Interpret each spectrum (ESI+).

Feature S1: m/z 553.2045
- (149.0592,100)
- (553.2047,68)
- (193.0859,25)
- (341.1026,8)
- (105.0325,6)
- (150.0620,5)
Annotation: [M+Na]+ of C28H34O10; best candidate, uncertain: bis[2-(2-benzoyloxyethoxy)ethyl] hexanedioate, O=C(CCCCC(=O)OCCOCCOC(=O)c1ccccc1)OCCOCCOC(=O)c1ccccc1. Elutes at 355 s.
Possible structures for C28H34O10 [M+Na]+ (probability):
bis[2-(2-benzoyloxyethoxy)ethyl] hexanedioate, O=C(CCCCC(=O)OCCOCCOC(=O)c1ccccc1)OCCOCCOC(=O)c1ccccc1, p=0.53
something else, p=0.47
Peak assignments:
553.2047 precursor
341.1026 C19H17O6+
193.0859 C11H13O3+
149.0592 C9H9O2+
105.0325 C7H5O+

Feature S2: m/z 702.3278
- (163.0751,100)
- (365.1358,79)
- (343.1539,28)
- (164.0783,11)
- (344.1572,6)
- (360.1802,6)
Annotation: [2M+NH4]+ of C20H22O5; a weak lead is Di(propylene glycol) dibenzoate, CC(COCC(C)OC(=O)c1ccccc1)OC(=O)c1ccccc1 or something close to it. Another ion of the same compound would help confirm this. Elutes at 361 s.
Peak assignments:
365.1358 C22H21O5+
360.1802 C20H26NO5+
343.1539 C20H23O5+
163.0751 C10H11O2+

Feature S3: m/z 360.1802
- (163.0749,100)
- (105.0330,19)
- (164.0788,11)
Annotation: [M+NH4]+ of C20H22O5; best candidate, uncertain: Di(propylene glycol) dibenzoate, CC(COCC(C)OC(=O)c1ccccc1)OC(=O)c1ccccc1. Elutes at 355 s.
Possible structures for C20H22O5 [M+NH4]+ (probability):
Di(propylene glycol) dibenzoate, CC(COCC(C)OC(=O)c1ccccc1)OC(=O)c1ccccc1, p=0.51
2-(2-benzoyloxypropoxy)propyl benzoate, CC(COC(=O)c1ccccc1)OCC(C)OC(=O)c1ccccc1, p=0.14
2-(1-benzoyloxypropan-2-yloxy)propyl benzoate, CC(COC(=O)c1ccccc1)OC(C)COC(=O)c1ccccc1, p=0.06
3-(3-benzoyloxypropoxy)propyl benzoate, O=C(OCCCOCCCOC(=O)c1ccccc1)c1ccccc1, p=0.04
something else, p=0.25
Peak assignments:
163.0749 C10H11O2+
105.0330 C7H5O+

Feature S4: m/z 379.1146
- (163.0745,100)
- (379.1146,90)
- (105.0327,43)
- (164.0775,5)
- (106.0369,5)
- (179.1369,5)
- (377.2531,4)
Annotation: Ion formula probably C20H20NaO6+. A better scan would help confirm this. Elutes at 351 s.
Peak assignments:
379.1146 precursor
163.0745 C10H11O2+
105.0327 C7H5O+

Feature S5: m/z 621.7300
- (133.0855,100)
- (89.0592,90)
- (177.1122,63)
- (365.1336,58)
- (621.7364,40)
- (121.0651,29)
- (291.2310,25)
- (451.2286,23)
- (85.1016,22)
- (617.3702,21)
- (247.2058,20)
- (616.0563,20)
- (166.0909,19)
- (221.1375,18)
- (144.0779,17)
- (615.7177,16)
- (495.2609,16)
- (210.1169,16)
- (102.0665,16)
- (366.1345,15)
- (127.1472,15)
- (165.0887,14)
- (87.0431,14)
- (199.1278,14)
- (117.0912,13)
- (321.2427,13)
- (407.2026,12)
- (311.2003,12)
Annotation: By mass alone: 127.1472 C9H19+, 121.0651 C8H9O+, 117.0912 C6H13O2+, 89.0592 C4H9O2+, 87.0431 C4H7O2+, 85.1016 C6H13+. Possible markers: 89.0592 (polyethylene glycol unit). Elutes at 365 s.

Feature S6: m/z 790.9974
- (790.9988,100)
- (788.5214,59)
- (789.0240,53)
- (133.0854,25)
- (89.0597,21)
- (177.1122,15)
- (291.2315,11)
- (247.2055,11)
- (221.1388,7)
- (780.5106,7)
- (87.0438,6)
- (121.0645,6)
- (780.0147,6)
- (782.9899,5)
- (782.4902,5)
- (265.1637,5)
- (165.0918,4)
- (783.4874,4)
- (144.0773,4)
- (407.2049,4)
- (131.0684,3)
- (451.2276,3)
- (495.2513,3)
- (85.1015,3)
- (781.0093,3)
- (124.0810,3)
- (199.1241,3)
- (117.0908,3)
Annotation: By mass alone: 89.0597 C4H9O2+, 87.0438 C4H7O2+, 85.1015 C6H13+. Possible markers: 89.0597 (polyethylene glycol unit). Elutes at 366 s.

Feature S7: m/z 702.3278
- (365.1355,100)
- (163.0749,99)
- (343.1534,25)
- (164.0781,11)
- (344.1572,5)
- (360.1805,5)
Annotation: Ion formula C40H48NO10+; adduct and structure open. Likely class: Benzene and substituted derivatives. Another ion of the same compound would help confirm this. Elutes at 360 s.
Peak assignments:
360.1805 C20H26NO5+
343.1534 C20H23O5+
163.0749 C10H11O2+

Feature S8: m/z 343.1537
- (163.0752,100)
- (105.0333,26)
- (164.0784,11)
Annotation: [M+H]+ of C20H22O5; probably Di(propylene glycol) dibenzoate, CC(COCC(C)OC(=O)c1ccccc1)OC(=O)c1ccccc1 or a near isomer. Elutes at 357 s.
Possible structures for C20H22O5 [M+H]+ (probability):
Di(propylene glycol) dibenzoate, CC(COCC(C)OC(=O)c1ccccc1)OC(=O)c1ccccc1, p=0.34
2-(2-benzoyloxypropoxy)propyl benzoate, CC(COC(=O)c1ccccc1)OCC(C)OC(=O)c1ccccc1, p=0.11
3-(3-benzoyloxypropoxy)propyl benzoate, O=C(OCCCOCCCOC(=O)c1ccccc1)c1ccccc1, p=0.10
2-(1-benzoyloxypropan-2-yloxy)propyl benzoate, CC(COC(=O)c1ccccc1)OC(C)COC(=O)c1ccccc1, p=0.09
something else, p=0.36
Peak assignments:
163.0752 C10H11O2+
105.0333 C7H5O+

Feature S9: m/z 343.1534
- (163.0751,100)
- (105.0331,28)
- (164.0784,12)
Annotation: [M+H]+ of C20H22O5; probably Di(propylene glycol) dibenzoate, CC(COCC(C)OC(=O)c1ccccc1)OC(=O)c1ccccc1 or a near isomer. Elutes at 358 s.
Possible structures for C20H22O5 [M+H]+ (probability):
Di(propylene glycol) dibenzoate, CC(COCC(C)OC(=O)c1ccccc1)OC(=O)c1ccccc1, p=0.34
2-(2-benzoyloxypropoxy)propyl benzoate, CC(COC(=O)c1ccccc1)OCC(C)OC(=O)c1ccccc1, p=0.11
3-(3-benzoyloxypropoxy)propyl benzoate, O=C(OCCCOCCCOC(=O)c1ccccc1)c1ccccc1, p=0.10
2-(1-benzoyloxypropan-2-yloxy)propyl benzoate, CC(COC(=O)c1ccccc1)OC(C)COC(=O)c1ccccc1, p=0.09
something else, p=0.36
Peak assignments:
163.0751 C10H11O2+
105.0331 C7H5O+

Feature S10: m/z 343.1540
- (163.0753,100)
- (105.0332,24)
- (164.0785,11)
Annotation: [M+H]+ of C20H22O5; probably Di(propylene glycol) dibenzoate, CC(COCC(C)OC(=O)c1ccccc1)OC(=O)c1ccccc1 or a near isomer. Likely class: Benzene and substituted derivatives. Elutes at 356 s.
Possible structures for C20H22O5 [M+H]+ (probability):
Di(propylene glycol) dibenzoate, CC(COCC(C)OC(=O)c1ccccc1)OC(=O)c1ccccc1, p=0.34
2-(2-benzoyloxypropoxy)propyl benzoate, CC(COC(=O)c1ccccc1)OCC(C)OC(=O)c1ccccc1, p=0.11
3-(3-benzoyloxypropoxy)propyl benzoate, O=C(OCCCOCCCOC(=O)c1ccccc1)c1ccccc1, p=0.10
2-(1-benzoyloxypropan-2-yloxy)propyl benzoate, CC(COC(=O)c1ccccc1)OC(C)COC(=O)c1ccccc1, p=0.09
something else, p=0.36
Peak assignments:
163.0753 C10H11O2+
105.0332 C7H5O+

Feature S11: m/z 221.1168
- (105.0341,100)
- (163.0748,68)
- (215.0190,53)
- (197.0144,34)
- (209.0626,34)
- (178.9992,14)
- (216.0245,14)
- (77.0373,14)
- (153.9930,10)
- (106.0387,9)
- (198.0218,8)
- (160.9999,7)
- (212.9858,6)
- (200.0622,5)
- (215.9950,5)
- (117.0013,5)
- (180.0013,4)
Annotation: C13H17O3+; most likely C13H16O3 as [M+H]+. No structure assigned. Likely class: Benzene and substituted derivatives. Elutes at 362 s.
Peak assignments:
163.0748 C10H11O2+ (C3H6O lost)
105.0341 C7H5O+

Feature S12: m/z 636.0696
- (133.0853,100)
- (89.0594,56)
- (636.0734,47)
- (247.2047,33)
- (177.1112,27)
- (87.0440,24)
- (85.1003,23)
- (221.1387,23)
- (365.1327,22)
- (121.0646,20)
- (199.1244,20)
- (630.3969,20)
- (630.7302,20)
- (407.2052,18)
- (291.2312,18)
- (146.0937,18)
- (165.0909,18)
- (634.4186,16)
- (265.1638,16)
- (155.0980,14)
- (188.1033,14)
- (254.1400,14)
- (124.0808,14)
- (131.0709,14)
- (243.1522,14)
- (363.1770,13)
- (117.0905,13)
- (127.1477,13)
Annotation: By mass alone: 131.0709 C6H11O3+, 127.1477 C9H19+, 89.0594 C4H9O2+, 87.0440 C4H7O2+, 85.1003 C6H13+. Possible markers: 89.0594 (polyethylene glycol unit). Elutes at 363 s.

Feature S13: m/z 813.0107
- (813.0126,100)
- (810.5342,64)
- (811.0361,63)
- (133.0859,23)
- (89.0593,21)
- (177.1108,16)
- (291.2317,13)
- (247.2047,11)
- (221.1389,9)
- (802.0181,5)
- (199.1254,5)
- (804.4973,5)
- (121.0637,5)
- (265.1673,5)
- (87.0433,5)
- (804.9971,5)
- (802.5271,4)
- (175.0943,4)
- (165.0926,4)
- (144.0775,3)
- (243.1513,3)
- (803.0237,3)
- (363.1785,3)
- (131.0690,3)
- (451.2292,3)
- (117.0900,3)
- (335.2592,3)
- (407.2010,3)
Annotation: By mass alone: 133.0859 C6H13O3+, 89.0593 C4H9O2+, 87.0433 C4H7O2+. Possible markers: 133.0859 (polyethylene glycol unit), 89.0593 (polyethylene glycol unit). Elutes at 365 s.

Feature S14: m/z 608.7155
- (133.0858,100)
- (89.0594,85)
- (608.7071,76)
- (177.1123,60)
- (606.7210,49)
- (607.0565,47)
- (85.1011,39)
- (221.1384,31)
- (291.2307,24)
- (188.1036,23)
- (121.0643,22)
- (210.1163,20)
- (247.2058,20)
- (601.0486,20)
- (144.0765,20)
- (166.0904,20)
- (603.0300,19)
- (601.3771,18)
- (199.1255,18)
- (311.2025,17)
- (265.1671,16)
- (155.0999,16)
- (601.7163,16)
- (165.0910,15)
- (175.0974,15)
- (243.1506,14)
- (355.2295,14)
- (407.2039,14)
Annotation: By mass alone: 89.0594 C4H9O2+, 85.1011 C6H13+. Possible markers: 89.0594 (polyethylene glycol unit). Elutes at 364 s.

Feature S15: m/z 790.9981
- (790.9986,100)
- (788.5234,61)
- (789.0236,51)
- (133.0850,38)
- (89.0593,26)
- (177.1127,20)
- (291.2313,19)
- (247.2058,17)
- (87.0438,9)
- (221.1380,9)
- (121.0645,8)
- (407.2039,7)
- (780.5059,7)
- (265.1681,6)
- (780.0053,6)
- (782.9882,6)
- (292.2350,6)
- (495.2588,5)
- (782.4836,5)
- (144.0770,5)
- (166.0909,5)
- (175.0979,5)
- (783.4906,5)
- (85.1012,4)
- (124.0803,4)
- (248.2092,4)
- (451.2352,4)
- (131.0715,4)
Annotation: By mass alone: 89.0593 C4H9O2+, 87.0438 C4H7O2+, 85.1012 C6H13+. Possible markers: 89.0593 (polyethylene glycol unit). Elutes at 365 s.

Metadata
Species: Homo sapiens
Instrument: maXis
Study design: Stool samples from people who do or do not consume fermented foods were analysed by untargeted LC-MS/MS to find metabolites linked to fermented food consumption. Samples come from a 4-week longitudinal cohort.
Sample: material: feces
Study: Danone fermentation study
